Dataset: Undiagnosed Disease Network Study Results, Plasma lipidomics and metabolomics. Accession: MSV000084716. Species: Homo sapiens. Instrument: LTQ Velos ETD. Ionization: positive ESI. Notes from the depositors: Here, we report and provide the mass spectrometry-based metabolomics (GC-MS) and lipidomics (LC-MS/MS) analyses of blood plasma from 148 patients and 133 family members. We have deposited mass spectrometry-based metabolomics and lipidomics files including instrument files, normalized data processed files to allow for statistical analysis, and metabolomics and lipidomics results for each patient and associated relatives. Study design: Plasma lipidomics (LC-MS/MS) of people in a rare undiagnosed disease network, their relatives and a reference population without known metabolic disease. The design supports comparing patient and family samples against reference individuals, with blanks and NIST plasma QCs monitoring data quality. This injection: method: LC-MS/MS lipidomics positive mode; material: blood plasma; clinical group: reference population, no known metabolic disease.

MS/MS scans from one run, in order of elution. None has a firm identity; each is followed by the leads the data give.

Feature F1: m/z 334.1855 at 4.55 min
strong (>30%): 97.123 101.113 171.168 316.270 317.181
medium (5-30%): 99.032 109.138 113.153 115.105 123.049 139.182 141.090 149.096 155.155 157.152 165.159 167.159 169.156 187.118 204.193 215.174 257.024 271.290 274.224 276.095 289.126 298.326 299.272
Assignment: Tentative composition C15H28NO7+. A better scan would help confirm this. Some main peaks are unassigned, so the spectrum may be mixed.

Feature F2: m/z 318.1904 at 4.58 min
strong (>30%): 97.064 [C6H9O+] 99.044 [C5H7O2+] 115.075 [C6H11O2+] 157.086 [C8H13O3+]
medium (5-30%): 95.085 [C7H11+] 101.059 [C5H9O2+] 109.065 [C7H9O+] 111.044 [C6H7O2+] 111.080 [C7H11O+] 113.060 [C6H9O2+] 123.080 [C8H11O+] 125.060 [C7H9O2+] 137.096 [C9H13O+] 141.091 [C8H13O2+] 145.049 [C6H9O4+] 169.086 [C9H13O3+]
weak (<5%): 143.070 [C7H11O3+] 165.090 [C10H13O2+] 318.187 [C15H28NO6+ (precursor)]
Assignment: C15H28NO6+; most likely C15H24O6 as [M+NH4]+. No structure assigned. (p = 0.87).
Ranked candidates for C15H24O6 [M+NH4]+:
- CC=COC1C(C2COC(C)(C)O2)OC2OC(C)(C)OC21: 11%
- none of these: 89%

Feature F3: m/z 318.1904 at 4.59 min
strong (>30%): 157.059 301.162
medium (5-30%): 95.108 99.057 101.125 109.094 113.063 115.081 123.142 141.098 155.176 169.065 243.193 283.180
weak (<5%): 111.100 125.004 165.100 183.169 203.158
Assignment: Ion formula C15H28NO6+; adduct and structure open. A better scan would help confirm this.

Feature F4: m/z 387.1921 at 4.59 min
strong (>30%): 331.130 [C18H15N6O+ (C4H8 lost)]
medium (5-30%): 175.015 231.078 275.068 387.193 [C22H23N6O+ (precursor)]
Assignment: Tentative composition C22H23N6O+. May be an in-source fragment. (p = 0.73)

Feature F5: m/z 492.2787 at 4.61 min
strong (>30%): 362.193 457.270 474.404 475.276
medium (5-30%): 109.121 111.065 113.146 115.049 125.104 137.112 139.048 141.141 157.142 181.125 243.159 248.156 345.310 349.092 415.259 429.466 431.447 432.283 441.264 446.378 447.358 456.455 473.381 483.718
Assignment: Ion formula C23H42NO10+; adduct and structure open. A better scan would help confirm this.

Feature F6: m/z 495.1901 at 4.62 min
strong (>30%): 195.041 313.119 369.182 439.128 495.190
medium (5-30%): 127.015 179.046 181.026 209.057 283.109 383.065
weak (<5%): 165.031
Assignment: Tentative formulas, best first: C21H37O9P2+ 0.53. The first would be C21H36O9P2 as [M+H]+. If C21H37O9P2+: fragment formulas: 439.128 C17H29O9P2+, 383.065 C13H21O9P2+, 369.182 C19H30O5P+, 313.119 C15H22O5P+, 283.109 C14H20O4P+, 209.057 C7H14O5P+, 195.041 C6H12O5P+, 181.026 C5H10O5P+, 179.046 C6H12O4P+, 165.031 C5H10O4P+, 127.015 C2H8O4P+. Mass differences fit C4H8 to 439.128.

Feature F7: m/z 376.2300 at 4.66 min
strong (>30%): 97.064 [C6H9O+] 99.044 [C5H7O2+] 115.075 [C6H11O2+] 157.085 [C8H13O3+]
medium (5-30%): 95.085 [C7H11+] 99.080 [C6H11O+] 101.059 [C5H9O2+] 109.064 [C7H9O+] 111.044 [C6H7O2+] 111.080 [C7H11O+] 113.059 [C6H9O2+] 123.080 [C8H11O+] 125.059 [C7H9O2+] 127.075 [C7H11O2+] 131.071 [C6H11O3+] 137.096 [C9H13O+] 141.091 [C8H13O2+] 142.099 153.092 165.090 169.086 [C9H13O3+] 171.064 [C8H11O4+] 320.112
Assignment: Tentative composition C18H34NO7+. A better scan would help confirm this. (p = 0.66)

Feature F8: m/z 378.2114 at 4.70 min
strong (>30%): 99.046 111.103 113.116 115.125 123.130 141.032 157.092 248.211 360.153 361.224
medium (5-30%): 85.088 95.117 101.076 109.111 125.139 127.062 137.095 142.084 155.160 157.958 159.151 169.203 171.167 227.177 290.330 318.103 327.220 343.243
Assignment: Tentative composition C17H32NO8+. A better scan would help confirm this. Some main peaks are unassigned, so the spectrum may be mixed.

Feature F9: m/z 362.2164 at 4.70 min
strong (>30%): 97.064 [C6H9O+] 99.044 [C5H7O2+] 101.059 [C5H9O2+] 113.059 [C6H9O2+] 115.075 [C6H11O2+]
medium (5-30%): 95.085 [C7H11+] 109.065 [C7H9O+] 109.101 [C8H13+] 111.080 [C7H11O+] 123.080 [C8H11O+] 125.059 [C7H9O2+] 127.076 [C7H11O2+] 131.070 [C6H11O3+] 137.097 [C9H13O+] 139.076 [C8H11O2+] 141.090 [C8H13O2+] 142.100 151.075 [C9H11O2+] 152.906 154.805 157.085 [C8H13O3+] 169.085 [C9H13O3+] 169.189 174.179 174.917 182.942 191.032 217.156
Assignment: C17H32NO7+; most likely C17H28O7 as [M+NH4]+. No structure assigned. (p = 0.79)

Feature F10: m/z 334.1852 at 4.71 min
strong (>30%): 97.064 [C6H9O+] 99.043 [C5H7O2+] 101.059 [C5H9O2+] 109.065 [C7H9O+] 113.059 [C6H9O2+] 115.075 [C6H11O2+] 123.080 [C8H11O+] 131.070 [C6H11O3+] 169.085 [C9H13O3+]
medium (5-30%): 95.085 [C7H11+] 125.061 127.075 [C7H11O2+] 139.113 149.058 [C9H9O2+] 155.105 166.818 190.191 215.128 [C11H19O4+] 278.995 293.206 316.061 316.192 316.219
Assignment: C15H28NO7+; most likely C15H24O7 as [M+NH4]+. No structure assigned. A better scan would help confirm this. (p = 0.75)

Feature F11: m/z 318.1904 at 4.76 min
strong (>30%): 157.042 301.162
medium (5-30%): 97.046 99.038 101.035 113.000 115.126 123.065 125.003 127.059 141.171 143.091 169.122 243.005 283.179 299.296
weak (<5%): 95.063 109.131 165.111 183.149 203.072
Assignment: Ion formula C15H28NO6+; adduct and structure open. A better scan would help confirm this.

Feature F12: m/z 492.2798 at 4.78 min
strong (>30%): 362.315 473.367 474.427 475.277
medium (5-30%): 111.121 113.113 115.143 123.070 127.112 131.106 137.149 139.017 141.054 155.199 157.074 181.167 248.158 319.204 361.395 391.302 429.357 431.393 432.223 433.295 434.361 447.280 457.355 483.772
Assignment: Tentative composition C23H42NO10+. A better scan would help confirm this.

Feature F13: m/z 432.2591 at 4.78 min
strong (>30%): 97.064 [C6H9O+] 99.044 [C5H7O2+] 111.080 [C7H11O+] 113.059 [C6H9O2+] 115.075 [C6H11O2+] 123.080 [C8H11O+] 127.075 [C7H11O2+] 133.086 331.130 387.193
medium (5-30%): 99.080 [C6H11O+] 101.059 [C5H9O2+] 109.064 [C7H9O+] 109.101 [C8H13+] 111.044 [C6H7O2+] 121.101 [C9H13+] 125.096 [C8H13O+] 131.070 [C6H11O3+] 137.095 [C9H13O+] 139.075 [C8H11O2+] 141.091 [C8H13O2+] 153.091 [C9H13O2+] 157.086 [C8H13O3+] 167.107 169.085 [C9H13O3+] 171.101 [C9H15O3+] 177.112 312.295
Assignment: Tentative composition C22H34N5O4+. A better scan would help confirm this. (p = 0.75)

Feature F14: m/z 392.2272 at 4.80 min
strong (>30%): 97.064 [C6H9O+] 99.044 [C5H7O2+] 101.060 [C5H9O2+] 113.059 [C6H9O2+] 115.075 [C6H11O2+] 123.080 [C8H11O+] 131.070 [C6H11O3+]
medium (5-30%): 95.086 [C7H11+] 109.065 [C7H9O+] 109.101 [C8H13+] 111.043 [C6H7O2+] 111.080 [C7H11O+] 125.059 [C7H9O2+] 139.074 [C8H11O2+] 152.947 157.085 [C8H13O3+] 164.107 [C10H14NO+] 169.086 [C9H13O3+] 225.987 226.278 241.156 270.026 347.082 374.235 374.299
Assignment: Tentative composition C18H34NO8+. (p = 0.64)

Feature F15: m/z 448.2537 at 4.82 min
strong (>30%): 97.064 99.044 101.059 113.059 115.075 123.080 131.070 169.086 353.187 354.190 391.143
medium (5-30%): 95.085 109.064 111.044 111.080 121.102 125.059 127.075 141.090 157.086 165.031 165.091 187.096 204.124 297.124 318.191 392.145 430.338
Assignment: Small ions: 165.091 C10H13O2+, 157.086 C8H13O3+, 131.070 C6H11O3+, 125.059 C7H9O2+, 115.075 C6H11O2+, 113.059 C6H9O2+, 111.080 C7H11O+, 109.064 C7H9O+, 101.059 C5H9O2+, 95.085 C7H11+.

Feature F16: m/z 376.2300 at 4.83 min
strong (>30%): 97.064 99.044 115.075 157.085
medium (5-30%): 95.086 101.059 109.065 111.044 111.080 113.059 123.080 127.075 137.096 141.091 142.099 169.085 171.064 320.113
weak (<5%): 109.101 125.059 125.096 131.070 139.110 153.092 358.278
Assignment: Tentative formulas, best first: C16H35NNaO7+ 0.68; C18H34NO7+ 0.31. The first would be C16H35NO7 as [M+Na]+. If C16H35NNaO7+: fragments: 171.064 C8H11O4+, 169.085 C9H13O3+, 157.085 C8H13O3+, 141.091 C8H13O2+, 137.096 C9H13O+, 131.070 C6H11O3+, 127.075 C7H11O2+, 125.096 C8H13O+, 125.059 C7H9O2+, 123.080 C8H11O+, 115.075 C6H11O2+, 113.059 C6H9O2+, 111.080 C7H11O+, 111.044 C6H7O2+, 109.101 C8H13+, 109.065 C7H9O+, 101.059 C5H9O2+, 99.044 C5H7O2+, 97.064 C6H9O+, 95.086 C7H11+.

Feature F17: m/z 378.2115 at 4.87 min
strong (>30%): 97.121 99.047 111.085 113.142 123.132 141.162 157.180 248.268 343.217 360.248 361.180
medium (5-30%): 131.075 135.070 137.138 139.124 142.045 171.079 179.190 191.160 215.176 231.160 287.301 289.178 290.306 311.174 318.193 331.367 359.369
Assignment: Tentative composition C17H32NO8+. A better scan would help confirm this. Some main peaks are unassigned, so the spectrum may be mixed.

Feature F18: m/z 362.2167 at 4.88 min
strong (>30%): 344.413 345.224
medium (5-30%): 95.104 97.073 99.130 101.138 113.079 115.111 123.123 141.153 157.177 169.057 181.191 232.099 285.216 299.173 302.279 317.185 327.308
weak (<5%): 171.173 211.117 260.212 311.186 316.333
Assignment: Tentative composition C17H32NO7+. A better scan would help confirm this. Some main peaks are unassigned, so the spectrum may be mixed.

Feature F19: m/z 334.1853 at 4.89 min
strong (>30%): 97.064 [C6H9O+] 99.044 [C5H7O2+] 101.059 [C5H9O2+] 113.059 [C6H9O2+] 115.075 [C6H11O2+] 123.080 [C8H11O+] 131.070 [C6H11O3+] 169.086 [C9H13O3+]
medium (5-30%): 95.085 [C7H11+] 109.064 [C7H9O+] 111.044 [C6H7O2+] 111.080 [C7H11O+] 113.095 114.074 157.085 [C8H13O3+] 162.158 207.082 215.127 [C11H19O4+] 315.797 316.185
Assignment: C15H28NO7+; most likely C15H24O7 as [M+NH4]+. No structure assigned. A better scan would help confirm this. (p = 0.75)
